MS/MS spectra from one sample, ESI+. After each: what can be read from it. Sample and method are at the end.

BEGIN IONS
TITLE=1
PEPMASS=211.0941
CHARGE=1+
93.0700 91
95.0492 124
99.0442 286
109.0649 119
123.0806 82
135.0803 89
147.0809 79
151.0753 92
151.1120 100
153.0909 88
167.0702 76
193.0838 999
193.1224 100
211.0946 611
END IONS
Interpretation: Ion formula probably C9H16NaO4+. Possibly formed in the source. Elutes at 2.3 min.
Peaks:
- 93.0700 C7H9+
- 95.0492 C6H7O+
- 99.0442 C5H7O2+
- 109.0649 C7H9O+
- 123.0806 C8H11O+ (loss of CH5NaO3)
- 135.0803 C9H11O+ (loss of H5NaO3)
- 151.0753 C9H11O2+ (loss of H5NaO2)
- 153.0909 C9H13O2+ (loss of H3NaO2)
- 193.0838 C9H14NaO3+ (loss of H2O)
- 211.0946 precursor

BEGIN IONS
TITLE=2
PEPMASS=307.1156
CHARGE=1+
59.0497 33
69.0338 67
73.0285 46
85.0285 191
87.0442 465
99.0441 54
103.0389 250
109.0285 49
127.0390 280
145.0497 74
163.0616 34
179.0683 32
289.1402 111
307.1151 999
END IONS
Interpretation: Ion formula probably C14H20NaO6+. This scan alone may not settle the call. Elutes at 2.2 min.
Structure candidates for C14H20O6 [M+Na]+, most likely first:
- C=C(C)C(=O)OCCOC(=O)C1CCCCC1C(=O)O 11%
- other 89%
Peaks:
- 59.0497 C3H7O+
- 69.0338 C4H5O+
- 73.0285 C3H5O2+
- 85.0285 C4H5O2+
- 87.0442 C4H7O2+
- 99.0441 C5H7O2+
- 103.0389 C4H7O3+
- 109.0285 C6H5O2+
- 127.0390 C6H7O3+
- 145.0497 C6H9O4+
- 179.0683 C8H12NaO3+
- 307.1151 precursor

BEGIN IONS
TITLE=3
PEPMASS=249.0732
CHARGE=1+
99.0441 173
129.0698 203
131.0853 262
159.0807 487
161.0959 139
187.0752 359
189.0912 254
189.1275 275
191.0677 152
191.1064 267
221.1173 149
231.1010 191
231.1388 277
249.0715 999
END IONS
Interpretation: The ion is C11H14NaO5+. This ion alone may not settle the call. Elutes at 2.2 min.

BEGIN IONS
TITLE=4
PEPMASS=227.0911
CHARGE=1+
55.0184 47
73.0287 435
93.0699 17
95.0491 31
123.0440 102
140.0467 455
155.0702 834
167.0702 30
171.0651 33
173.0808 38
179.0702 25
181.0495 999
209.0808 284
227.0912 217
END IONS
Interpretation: [M+H]+ of C11H14O5, probably COc1cc(C(=O)CCO)cc(OC)c1O. Elutes at 2.2 min.
Structure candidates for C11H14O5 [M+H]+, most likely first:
- COc1cc(C(=O)CCO)cc(OC)c1O 73%
- other 27%
Peaks:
- 55.0184 C3H3O+
- 73.0287 C3H5O2+
- 123.0440 C7H7O2+
- 140.0467 C7H8O3+•
- 155.0702 C8H11O3+ from *c1cc(OC)c(O)c(OC)c1
- 181.0495 C9H9O4+ (loss of C2H6O)
- 209.0808 C11H13O4+ (loss of H2O)
- 227.0912 precursor

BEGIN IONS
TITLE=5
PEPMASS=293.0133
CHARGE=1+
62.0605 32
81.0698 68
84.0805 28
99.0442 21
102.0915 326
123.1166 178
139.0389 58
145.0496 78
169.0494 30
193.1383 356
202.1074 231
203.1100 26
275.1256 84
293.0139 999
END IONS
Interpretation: The ion is C9H10N4NaO2S2+. This ion alone may not settle the call. Elutes at 2.2 min.

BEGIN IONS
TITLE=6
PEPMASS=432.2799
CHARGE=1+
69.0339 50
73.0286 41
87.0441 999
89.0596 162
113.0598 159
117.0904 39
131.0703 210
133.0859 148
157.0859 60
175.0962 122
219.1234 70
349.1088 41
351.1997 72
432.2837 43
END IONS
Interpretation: [M+NH4]+ of C18H38O10, probably Nonaethylene glycol, OCCOCCOCCOCCOCCOCCOCCOCCOCCO. Class: Organooxygen compounds. Elutes at 2.2 min.
Structure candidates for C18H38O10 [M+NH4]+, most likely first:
- Nonaethylene glycol, OCCOCCOCCOCCOCCOCCOCCOCCOCCO 78%
- other 22%
Peaks:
- 69.0339 C4H5O+
- 73.0286 C3H5O2+
- 87.0441 C4H7O2+
- 89.0596 C4H9O2+ from *CCOCCO
- 113.0598 C6H9O2+
- 131.0703 C6H11O3+
- 133.0859 C6H13O3+ from *CCOCCOCCO
- 157.0859 C8H13O3+
- 175.0962 C8H15O4+
- 219.1234 C10H19O5+
- 432.2837 precursor

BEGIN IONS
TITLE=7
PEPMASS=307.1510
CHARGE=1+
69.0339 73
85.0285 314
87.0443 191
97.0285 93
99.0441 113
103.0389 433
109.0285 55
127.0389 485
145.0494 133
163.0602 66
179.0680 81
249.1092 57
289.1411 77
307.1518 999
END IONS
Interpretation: Ion formula probably C15H24NaO5+. This spectrum alone may not be enough to confirm it. Elutes at 2.2 min.
Peaks:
- 69.0339 C4H5O+
- 85.0285 C4H5O2+
- 87.0443 C4H7O2+
- 97.0285 C5H5O2+
- 99.0441 C5H7O2+
- 103.0389 C4H7O3+
- 109.0285 C6H5O2+
- 127.0389 C6H7O3+
- 145.0494 C6H9O4+
- 163.0602 C6H11O5+
- 179.0680 C8H12NaO3+
- 249.1092 C12H18NaO4+ (loss of C3H6O)
- 289.1411 C15H22NaO4+ (loss of H2O)
- 307.1518 precursor

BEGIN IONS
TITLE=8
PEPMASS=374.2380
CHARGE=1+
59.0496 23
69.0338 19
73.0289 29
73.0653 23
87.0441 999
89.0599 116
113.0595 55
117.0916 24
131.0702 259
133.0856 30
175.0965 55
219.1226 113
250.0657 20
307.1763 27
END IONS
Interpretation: Ion formula probably C15H36NO9+. Elutes at 2.2 min.
Structure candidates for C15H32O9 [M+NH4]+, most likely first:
- COC(O)COCCOCCOCCOCCOCCOCCO 41%
- other 59%
Peaks:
- 87.0441 C4H7O2+
- 89.0599 C4H9O2+
- 113.0595 C6H9O2+
- 131.0702 C6H11O3+
- 175.0965 C8H15O4+

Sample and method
Organism: Homo sapiens
Instrument: Q Exactive
Sample: treatment: bacteriophage therapy with antibiotics; material: nasal cavity swab; time: day 8; method: C18 reverse phase, positive ESI, Q Exactive; clinical group: Staphylococcus aureus device infection; extract: ethanol-water (1:1)
Dataset: Bacteriophage
MassIVE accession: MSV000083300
